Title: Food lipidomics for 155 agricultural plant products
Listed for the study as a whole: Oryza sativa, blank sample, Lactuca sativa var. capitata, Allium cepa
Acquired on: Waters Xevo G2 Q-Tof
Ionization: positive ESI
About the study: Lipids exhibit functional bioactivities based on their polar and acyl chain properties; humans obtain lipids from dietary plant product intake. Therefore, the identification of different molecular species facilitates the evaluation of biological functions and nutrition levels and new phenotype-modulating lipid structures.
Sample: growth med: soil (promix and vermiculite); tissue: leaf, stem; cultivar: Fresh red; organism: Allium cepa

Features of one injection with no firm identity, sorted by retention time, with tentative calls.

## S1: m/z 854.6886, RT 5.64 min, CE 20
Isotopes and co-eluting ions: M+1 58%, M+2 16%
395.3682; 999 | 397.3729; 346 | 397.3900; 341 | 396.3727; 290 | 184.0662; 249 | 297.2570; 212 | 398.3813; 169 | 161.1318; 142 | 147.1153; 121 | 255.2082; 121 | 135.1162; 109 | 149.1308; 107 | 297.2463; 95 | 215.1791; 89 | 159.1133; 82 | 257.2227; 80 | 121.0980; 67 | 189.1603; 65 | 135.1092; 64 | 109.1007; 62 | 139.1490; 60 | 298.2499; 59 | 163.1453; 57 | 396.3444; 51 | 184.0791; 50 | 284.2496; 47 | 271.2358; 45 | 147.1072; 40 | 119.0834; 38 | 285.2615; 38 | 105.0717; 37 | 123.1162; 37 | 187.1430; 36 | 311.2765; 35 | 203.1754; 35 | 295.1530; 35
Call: Tentative composition C53H92NO7+. Class: Steroids and steroid derivatives. (p = 0.88).
Peaks: 109.1007 C8H13+; 135.1162 C10H15+; 139.1490 C10H19+; 147.1153 C11H15+; 149.1308 C11H17+; 161.1318 C12H17+; 215.1791 C16H23+; 255.2082 C19H27+; 297.2570 C22H33+; 395.3682 C29H47+; 396.3444 C24H46NO3+; 398.3813 C28H48N+

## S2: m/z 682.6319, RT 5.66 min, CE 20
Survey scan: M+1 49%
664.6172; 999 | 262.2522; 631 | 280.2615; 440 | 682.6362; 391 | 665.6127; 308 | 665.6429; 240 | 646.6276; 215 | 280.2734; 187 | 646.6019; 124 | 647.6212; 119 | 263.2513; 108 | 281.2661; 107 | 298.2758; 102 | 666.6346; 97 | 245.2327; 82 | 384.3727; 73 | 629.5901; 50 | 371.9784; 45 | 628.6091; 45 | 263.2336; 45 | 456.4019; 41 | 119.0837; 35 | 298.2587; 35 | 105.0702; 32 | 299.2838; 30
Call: Tentatively the lipid Cer 42:1;O4 (C42H83NO5, [M+H]+). This scan alone may not settle the call. (p = 0.54).
Peaks: 262.2522 C18H32N+; 280.2615 C18H34NO+; 298.2758 C18H36NO2+; 456.4019 C27H54NO4+; 628.6091 C42H78NO2+ (3 H2O lost); 629.5901 C42H77O3+ (2 H2O + NH3 lost); 664.6172 C42H82NO4+ (H2O lost); 665.6127 C42H81O5+ (NH3 lost); 682.6362 C42H84NO5+ (precursor)

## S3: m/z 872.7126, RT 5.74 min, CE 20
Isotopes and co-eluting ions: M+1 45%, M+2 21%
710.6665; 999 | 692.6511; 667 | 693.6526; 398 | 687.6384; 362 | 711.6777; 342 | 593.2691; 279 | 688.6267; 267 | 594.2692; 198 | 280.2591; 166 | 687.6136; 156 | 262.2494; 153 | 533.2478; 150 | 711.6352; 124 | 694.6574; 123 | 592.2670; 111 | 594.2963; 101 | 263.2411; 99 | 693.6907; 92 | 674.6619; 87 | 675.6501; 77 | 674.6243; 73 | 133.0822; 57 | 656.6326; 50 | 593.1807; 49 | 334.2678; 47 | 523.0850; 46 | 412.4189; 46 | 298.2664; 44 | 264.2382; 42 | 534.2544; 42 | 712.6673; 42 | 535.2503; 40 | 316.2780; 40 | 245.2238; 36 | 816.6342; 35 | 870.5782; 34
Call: Ion C50H98NO10+, likely [M+H]+ of C50H97NO10; structure open. (p = 0.75).
Peaks: 412.4189 C26H54NO2+; 674.6243 C40H84NO6+; 674.6619 C48H84N+; 687.6136 C41H83O7+; 692.6511 C44H86NO4+; 693.6526 C48H85O2+; 693.6907 C49H89O+; 710.6665 C44H88NO5+; 712.6673 C47H86NO3+

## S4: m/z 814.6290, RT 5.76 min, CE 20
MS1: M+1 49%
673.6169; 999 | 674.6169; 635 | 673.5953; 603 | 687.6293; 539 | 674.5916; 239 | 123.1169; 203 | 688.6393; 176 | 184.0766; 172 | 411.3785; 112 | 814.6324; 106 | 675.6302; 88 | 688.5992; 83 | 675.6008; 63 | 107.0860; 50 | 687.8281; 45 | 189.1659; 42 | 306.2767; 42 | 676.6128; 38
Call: Ion formula C46H89NO8P+; adduct and structure open. Class: Glycerophospholipids. This scan alone may not settle the call. (p = 0.95).
Peaks: 107.0860 C8H11+; 123.1169 C9H15+; 184.0766 C12H10NO+; 189.1659 C14H21+; 306.2767 C20H36NO+; 673.6169 C44H81O4+; 674.6169 C40H85NO4P+; 675.6302 C44H83O4+; 687.6293 C45H83O4+; 688.5992 C40H83NO5P+; 814.6324 C46H89NO8P+ (precursor)

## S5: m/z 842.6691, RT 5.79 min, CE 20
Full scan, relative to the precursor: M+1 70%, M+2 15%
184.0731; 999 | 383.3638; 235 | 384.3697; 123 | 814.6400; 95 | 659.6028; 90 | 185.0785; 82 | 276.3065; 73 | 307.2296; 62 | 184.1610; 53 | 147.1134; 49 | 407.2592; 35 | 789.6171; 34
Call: Ion C48H93NO8P+, likely [M+H]+ of C48H92NO8P; structure open. This scan alone may not settle the call. (p = 0.92).
Peaks: 184.0731 C5H15NO4P+; 383.3638 C28H47+; 814.6400 C46H89NO8P+ (C2H4 lost)

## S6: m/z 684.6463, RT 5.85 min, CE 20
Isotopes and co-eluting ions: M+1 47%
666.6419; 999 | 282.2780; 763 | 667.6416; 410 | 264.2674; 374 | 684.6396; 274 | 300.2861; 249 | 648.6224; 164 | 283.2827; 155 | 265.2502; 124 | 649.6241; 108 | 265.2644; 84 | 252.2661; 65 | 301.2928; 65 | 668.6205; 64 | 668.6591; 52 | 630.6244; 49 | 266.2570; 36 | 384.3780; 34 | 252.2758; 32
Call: Tentatively the lipid Cer 42:0;O4 (C42H85NO5, [M+H]+). (p = 0.52).
Peaks: 252.2661 C17H34N+; 264.2674 C18H34N+; 265.2502 C18H33O+; 282.2780 C18H36NO+; 630.6244 C42H80NO2+ (3 H2O lost); 648.6224 C42H82NO3+ (2 H2O lost); 666.6419 C42H84NO4+ (H2O lost); 668.6205 C41H82NO5+ (CH4 lost)

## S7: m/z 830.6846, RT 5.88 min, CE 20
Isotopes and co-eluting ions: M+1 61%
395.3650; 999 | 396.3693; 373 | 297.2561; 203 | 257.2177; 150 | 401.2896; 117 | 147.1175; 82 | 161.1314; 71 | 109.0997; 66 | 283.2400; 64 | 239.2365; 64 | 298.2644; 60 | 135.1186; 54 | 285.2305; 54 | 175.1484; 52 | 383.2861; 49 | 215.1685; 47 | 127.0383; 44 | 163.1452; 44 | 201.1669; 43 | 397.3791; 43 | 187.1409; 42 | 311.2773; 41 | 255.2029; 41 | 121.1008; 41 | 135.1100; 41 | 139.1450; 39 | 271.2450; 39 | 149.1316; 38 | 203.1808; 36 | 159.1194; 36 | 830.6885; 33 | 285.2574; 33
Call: Tentatively CCCCCCCCCCCCCCCCC(=O)OCC1OC(OC2CCC3(C)C(=CCC4C3CCC3(C)C(C(C)C=CC(C)C(C)C)CCC43)C2)C(O)C(O)C1O or a related isomer (C51H88O7, [M+NH4]+). Class: Steroids and steroid derivatives. (p = 0.52).
Structure candidates for C51H88O7 [M+NH4]+, most likely first: 16:0-Glc-Stigmasterol, CCCCCCCCCCCCCCCC(=O)OCC1OC(OC2CCC3(C)C(=CCC4C3CCC3(C)C(C(C)C=CC(CC)C(C)C)CCC43)C2)C(O)C(O)C1O: 0.30; CCCCCCCCCCCCCCCCC(=O)OCC1OC(OC2CCC3(C)C(=CCC4C3CCC3(C)C(C(C)C=CC(C)C(C)C)CCC43)C2)C(O)C(O)C1O: 0.04; something else: 0.66
Peaks: 109.0997 C8H13+; 121.1008 C9H13+; 127.0383 C6H7O3+; 135.1186 C10H15+; 147.1175 C11H15+; 161.1314 C12H17+; 175.1484 C13H19+; 239.2365 C16H31O+; 283.2400 C21H31+; 297.2561 C22H33+; 395.3650 C29H47+; 397.3791 C29H49+; 401.2896 C22H41O6+; 830.6885 C51H92NO7+ (precursor)

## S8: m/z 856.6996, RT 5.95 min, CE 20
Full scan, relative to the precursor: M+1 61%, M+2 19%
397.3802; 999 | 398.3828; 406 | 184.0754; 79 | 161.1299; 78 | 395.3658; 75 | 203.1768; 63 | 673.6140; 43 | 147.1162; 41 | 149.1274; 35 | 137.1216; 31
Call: Tentatively CCCCCC=CCC=CCCCCCCCC(=O)OCC1OC(OC2CCC3(C)C(=CCC4C3CCC3(C)C(C(C)CCC(CC)C(C)C)CCC43)C2)C(O)C(O)C1O or a related isomer (C53H90O7, [M+NH4]+). Class: Steroids and steroid derivatives. (p = 0.62).
Structure candidates for C53H90O7 [M+NH4]+, most likely first: CCCCCC=CCC=CCCCCCCCC(=O)OCC1OC(OC2CCC3(C)C(=CCC4C3CCC3(C)C(C(C)CCC(CC)C(C)C)CCC43)C2)C(O)C(O)C1O: 0.62; CCCCCC=CCC=CCCCCCCCC(=O)OC1C(O)C(CO)OC(OC2CCC3(C)C(=CCC4C3CCC3(C)C(C(C)CCC(CC)C(C)C)CCC43)C2)C1O: 0.09; something else: 0.29
Peaks: 147.1162 C11H15+; 184.0754 C12H10NO+; 395.3658 C29H47+; 397.3802 C29H49+; 673.6140 C44H81O4+

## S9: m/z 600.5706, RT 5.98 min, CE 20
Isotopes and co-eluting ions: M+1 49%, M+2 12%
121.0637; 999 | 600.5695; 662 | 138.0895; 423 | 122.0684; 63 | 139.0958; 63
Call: Tentatively N-[2-(4-hydroxyphenyl)ethyl]dotriacontanamide, CCCCCCCCCCCCCCCCCCCCCCCCCCCCCCCC(=O)NCCc1ccc(O)cc1 or a related isomer (C40H73NO2, [M+H]+). Class: Phenols. (p = 0.69).
Structure candidates for C40H73NO2 [M+H]+, most likely first: N-[2-(4-hydroxyphenyl)ethyl]dotriacontanamide, CCCCCCCCCCCCCCCCCCCCCCCCCCCCCCCC(=O)NCCc1ccc(O)cc1: 0.69; something else: 0.31
Peaks: 121.0637 C8H9O+; 138.0895 C8H12NO+; 600.5695 C40H74NO2+ (precursor)

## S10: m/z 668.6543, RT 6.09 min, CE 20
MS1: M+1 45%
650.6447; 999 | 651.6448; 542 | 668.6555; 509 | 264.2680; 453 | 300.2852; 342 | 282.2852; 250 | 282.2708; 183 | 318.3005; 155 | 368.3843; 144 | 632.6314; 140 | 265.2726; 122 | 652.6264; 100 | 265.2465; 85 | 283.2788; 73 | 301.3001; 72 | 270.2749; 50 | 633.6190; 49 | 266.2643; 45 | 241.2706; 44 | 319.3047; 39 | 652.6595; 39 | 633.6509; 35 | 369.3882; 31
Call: Ion C42H86NO4+, likely [M+H]+ of C42H85NO4; structure open. Class: Sphingolipids. This scan alone may not settle the call. (p = 0.91).
Peaks: 264.2680 C18H34N+; 318.3005 C18H40NO3+; 632.6314 C42H82NO2+ (2 H2O lost); 633.6190 C42H81O3+ (H2O + NH3 lost); 650.6447 C42H84NO3+ (H2O lost); 652.6264 C41H82NO4+ (CH4 lost); 668.6555 C42H86NO4+ (precursor)

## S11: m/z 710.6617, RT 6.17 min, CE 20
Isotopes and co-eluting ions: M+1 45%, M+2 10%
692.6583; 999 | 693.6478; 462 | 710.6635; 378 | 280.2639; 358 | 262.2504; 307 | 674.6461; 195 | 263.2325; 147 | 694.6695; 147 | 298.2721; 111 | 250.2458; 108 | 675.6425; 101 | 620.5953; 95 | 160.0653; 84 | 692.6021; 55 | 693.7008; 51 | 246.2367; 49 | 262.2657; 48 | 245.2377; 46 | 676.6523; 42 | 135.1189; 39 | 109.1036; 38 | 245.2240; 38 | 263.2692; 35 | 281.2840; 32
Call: Ion C44H88NO5+, likely [M+H]+ of C44H87NO5; structure open. (p = 0.95).
Peaks: 262.2504 C18H32N+; 280.2639 C18H34NO+; 298.2721 C18H36NO2+; 620.5953 C40H78NO3+ (C4H10O2 lost); 674.6461 C44H84NO3+ (2 H2O lost); 692.6583 C44H86NO4+ (H2O lost); 710.6635 C44H88NO5+ (precursor)

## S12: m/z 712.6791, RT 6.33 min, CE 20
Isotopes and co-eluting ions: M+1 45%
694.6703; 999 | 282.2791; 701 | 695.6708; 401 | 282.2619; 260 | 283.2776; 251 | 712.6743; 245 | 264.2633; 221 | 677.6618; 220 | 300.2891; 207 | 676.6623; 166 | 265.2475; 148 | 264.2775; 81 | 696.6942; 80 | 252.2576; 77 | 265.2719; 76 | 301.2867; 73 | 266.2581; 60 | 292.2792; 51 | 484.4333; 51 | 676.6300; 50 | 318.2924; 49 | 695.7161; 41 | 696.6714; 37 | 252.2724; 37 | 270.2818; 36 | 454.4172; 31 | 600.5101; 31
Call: Ion C44H90NO5+, likely [M+H]+ of C44H89NO5; structure open. This scan alone may not settle the call. (p = 0.88).
Peaks: 282.2791 C18H36NO+; 300.2891 C18H38NO2+; 301.2867 C22H37+; 484.4333 C29H58NO4+; 676.6623 C44H86NO3+ (2 H2O lost); 694.6703 C44H88NO4+ (H2O lost); 712.6743 C44H90NO5+ (precursor)

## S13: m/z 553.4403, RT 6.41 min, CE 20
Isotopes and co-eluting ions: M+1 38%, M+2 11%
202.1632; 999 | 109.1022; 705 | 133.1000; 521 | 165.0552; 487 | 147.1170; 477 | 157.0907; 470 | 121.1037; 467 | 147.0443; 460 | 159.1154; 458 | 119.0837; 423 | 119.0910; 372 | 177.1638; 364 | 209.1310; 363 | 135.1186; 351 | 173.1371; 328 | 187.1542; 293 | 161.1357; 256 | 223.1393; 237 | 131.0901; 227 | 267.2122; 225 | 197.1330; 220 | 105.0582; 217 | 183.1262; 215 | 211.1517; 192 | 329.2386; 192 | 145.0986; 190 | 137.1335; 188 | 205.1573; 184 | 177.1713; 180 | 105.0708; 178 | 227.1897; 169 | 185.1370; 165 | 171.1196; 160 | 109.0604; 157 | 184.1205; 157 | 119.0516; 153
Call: Tentative composition C40H57O+. This scan alone may not settle the call. Some main peaks are unassigned, so the spectrum may be mixed.

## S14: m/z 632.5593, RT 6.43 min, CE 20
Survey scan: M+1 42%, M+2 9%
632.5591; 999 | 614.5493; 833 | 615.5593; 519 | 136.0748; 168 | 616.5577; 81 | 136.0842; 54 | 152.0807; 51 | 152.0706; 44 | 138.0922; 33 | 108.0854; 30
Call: Tentative composition C40H74NO4+. (p = 0.55).
Structure candidates for C40H73NO4 [M+H]+, most likely first: CCCCCCCCCCCCCCCCCCCCCCCCCCCCCCCC(=O)NCC(O)c1ccc(O)c(O)c1 (in silico): 0.11; something else: 0.89
Peaks: 136.0748 C8H10NO+; 152.0706 C8H10NO2+; 614.5493 C40H72NO3+ (H2O lost); 632.5591 C40H74NO4+ (precursor)

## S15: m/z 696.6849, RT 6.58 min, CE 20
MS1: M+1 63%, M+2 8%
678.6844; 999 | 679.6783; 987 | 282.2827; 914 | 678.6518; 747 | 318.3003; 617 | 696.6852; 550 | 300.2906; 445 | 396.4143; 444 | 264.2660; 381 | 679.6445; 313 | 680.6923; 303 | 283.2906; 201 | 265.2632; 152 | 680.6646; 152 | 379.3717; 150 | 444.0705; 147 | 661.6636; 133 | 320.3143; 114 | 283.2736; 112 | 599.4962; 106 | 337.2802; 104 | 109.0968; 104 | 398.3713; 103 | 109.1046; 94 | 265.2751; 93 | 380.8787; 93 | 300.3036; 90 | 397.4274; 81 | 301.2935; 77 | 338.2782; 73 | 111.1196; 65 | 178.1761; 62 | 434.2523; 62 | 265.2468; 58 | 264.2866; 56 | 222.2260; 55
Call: Tentative composition C44H90NO4+.

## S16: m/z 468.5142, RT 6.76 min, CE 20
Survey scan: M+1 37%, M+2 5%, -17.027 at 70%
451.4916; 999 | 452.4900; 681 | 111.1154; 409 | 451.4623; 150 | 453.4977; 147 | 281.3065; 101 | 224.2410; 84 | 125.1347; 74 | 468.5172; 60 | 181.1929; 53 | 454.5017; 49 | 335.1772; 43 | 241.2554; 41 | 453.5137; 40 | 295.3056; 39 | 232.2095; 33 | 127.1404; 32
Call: Tentative composition C31H66NO+. This scan alone may not settle the call. (p = 0.80).
Peaks: 111.1154 C8H15+; 241.2554 C16H33O+; 451.4916 C31H63O+ (NH3 lost); 468.5172 C31H66NO+ (precursor)
